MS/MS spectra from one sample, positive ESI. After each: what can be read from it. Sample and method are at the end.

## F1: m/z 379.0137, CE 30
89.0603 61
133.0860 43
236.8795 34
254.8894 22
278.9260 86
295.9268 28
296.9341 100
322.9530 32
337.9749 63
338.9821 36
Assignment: Likely inorganic or metal-containing ion. Estimated probability 0.80. Observed at 1705 s.

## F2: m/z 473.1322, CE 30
85.9219 86
147.0289 100 C5H7O5+
197.9815 91
235.2471 87
305.0533 85 C12H14KN2O5+
383.1259 97
Assignment: Likely formula C21H26N2O8 ([M+K]+, ion C21H26KN2O8+). Likely class: Benzene and substituted derivatives. Another ion of the same compound would help confirm this. Estimated probability 0.85. Observed at 1705 s.

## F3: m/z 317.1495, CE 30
106.0658 100 C7H8N+
107.0692 13
111.1172 17 C8H15+
125.0964 17 C8H13O+
132.0452 56 C8H6NO+
150.0555 81 C8H8NO2+
172.9521 20
200.2565 14
225.1021 99 C14H13N2O+
226.1051 26
Assignment: Tentative composition C17H21N2O4+. This scan alone may not settle the call. Estimated probability 0.79. Observed at 1705 s.
Candidates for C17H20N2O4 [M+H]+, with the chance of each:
13% Nc1ccc(Cc2ccc(NC(=O)OCC(O)CO)cc2)cc1 (in silico)
87% something else

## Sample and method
Organism listed for the study: Reticulitermes speratus
Acquired on: Q Exactive
Sample: tissue: Worker midgut content; organism: Reticulitermes speratus; isolate: WMC_MT548
